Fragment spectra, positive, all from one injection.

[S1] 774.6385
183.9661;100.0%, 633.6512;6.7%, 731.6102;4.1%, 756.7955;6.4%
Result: Ion formula probably C44H89NO7P+. A better scan would help confirm this. Much of the strong signal is not assigned to this ion. RT 66.6 min.

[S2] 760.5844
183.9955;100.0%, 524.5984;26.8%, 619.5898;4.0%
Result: Probably PC 34:1, C42H82NO8P, as [M+H]+. Estimated probability 0.74. RT 66.6 min.

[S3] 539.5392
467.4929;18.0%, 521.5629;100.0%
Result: Ion formula probably C35H71O3+. A better scan would help confirm this. Much of the strong signal is not assigned to this ion. RT 66.7 min.

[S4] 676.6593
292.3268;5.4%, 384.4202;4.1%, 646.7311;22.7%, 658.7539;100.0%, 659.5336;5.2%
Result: Reads as inorganic or metal-containing ion. Estimated probability 0.65. RT 66.3 min.

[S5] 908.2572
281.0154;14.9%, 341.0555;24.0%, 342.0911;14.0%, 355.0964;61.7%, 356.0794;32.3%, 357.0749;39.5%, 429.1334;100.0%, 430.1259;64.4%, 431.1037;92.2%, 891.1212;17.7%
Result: Reads as siloxane background ion. A better scan would help confirm this. Estimated probability 0.93. RT 66.5 min.

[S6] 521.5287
95.0854;10.2% = C7H11+, 97.1011;9.3% = C7H13+, 109.1012;9.0% = C8H13+, 111.1169;5.8% = C8H15+, 123.1170;5.9% = C9H15+, 135.1172;3.2% = C10H15+, 139.1119;3.5% = C9H15O+, 447.4561;3.3% = C31H59O+ loss of C4H10O, 467.4830;43.2% = C31H63O2+ loss of C4H6, 521.5302;100.0% = precursor
Result: Ion formula probably C35H69O2+. This ion alone may not settle the call. Estimated probability 0.68. RT 66.7 min.

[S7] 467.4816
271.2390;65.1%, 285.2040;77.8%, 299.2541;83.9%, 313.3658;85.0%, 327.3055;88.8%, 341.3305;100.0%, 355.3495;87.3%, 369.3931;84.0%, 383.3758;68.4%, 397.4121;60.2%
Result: Ion formula probably C31H63O2+. A better scan would help confirm this. Much of the strong signal is not assigned to this ion. RT 66.7 min.

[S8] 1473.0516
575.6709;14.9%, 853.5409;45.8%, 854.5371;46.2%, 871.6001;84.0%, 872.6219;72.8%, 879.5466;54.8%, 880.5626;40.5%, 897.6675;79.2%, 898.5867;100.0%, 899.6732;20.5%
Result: Ion formula probably C81H152NO17P2+. A better scan would help confirm this. Much of the strong signal is not assigned to this ion. RT 66.0 min.

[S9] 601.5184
93.0698;25.9% = C7H9+, 95.0854;100.0% = C7H11+, 97.1011;30.2% = C7H13+, 109.1013;62.1% = C8H13+, 121.1013;46.2% = C9H13+, 123.1170;37.7% = C9H15+, 135.1171;43.5% = C10H15+, 149.1327;24.8% = C11H17+, 265.2531;24.3% = C18H33O+, 601.5211;94.3% = precursor
Result: Ion C39H69O4+, likely [M+H-H2O]+ of C39H70O5; structure open. Estimated probability 0.84. RT 66.1 min.

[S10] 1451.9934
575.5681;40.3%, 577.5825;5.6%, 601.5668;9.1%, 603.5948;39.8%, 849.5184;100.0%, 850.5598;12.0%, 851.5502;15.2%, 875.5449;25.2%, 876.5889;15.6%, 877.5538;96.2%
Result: Ion formula probably C79H146NaO17P2+. A better scan would help confirm this. Much of the strong signal is not assigned to this ion. RT 66.6 min.

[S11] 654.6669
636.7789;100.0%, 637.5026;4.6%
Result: Reads as inorganic or metal-containing ion. Estimated probability 0.65. RT 66.3 min.

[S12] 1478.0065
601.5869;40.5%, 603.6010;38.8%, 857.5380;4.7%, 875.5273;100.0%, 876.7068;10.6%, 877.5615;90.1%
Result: Ion formula probably C81H148NaO17P2+. A better scan would help confirm this. Much of the strong signal is not assigned to this ion. RT 66.8 min.

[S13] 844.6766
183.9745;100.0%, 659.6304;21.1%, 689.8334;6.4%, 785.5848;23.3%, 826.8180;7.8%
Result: Ion formula probably C48H95NO8P+. A better scan would help confirm this. Much of the strong signal is not assigned to this ion. RT 66.3 min.

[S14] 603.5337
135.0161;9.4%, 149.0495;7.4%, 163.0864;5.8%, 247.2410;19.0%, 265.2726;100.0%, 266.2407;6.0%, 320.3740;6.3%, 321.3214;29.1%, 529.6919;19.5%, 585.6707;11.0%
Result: Ion formula C39H71O4+; adduct and structure open. A better scan would help confirm this. RT 66.7 min.

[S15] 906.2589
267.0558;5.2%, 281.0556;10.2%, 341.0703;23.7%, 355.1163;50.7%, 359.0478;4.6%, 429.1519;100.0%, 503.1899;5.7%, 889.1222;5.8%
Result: Reads as siloxane background ion. A better scan would help confirm this. Estimated probability 0.93. RT 66.5 min.

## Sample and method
Organism: Homo sapiens
MS platform: LTQ Orbitrap Velos
Treatment: mock infection
Material: Calu-3 2B4 cells
Method: lipidomics, positive mode
Time: 7 hours
Dataset: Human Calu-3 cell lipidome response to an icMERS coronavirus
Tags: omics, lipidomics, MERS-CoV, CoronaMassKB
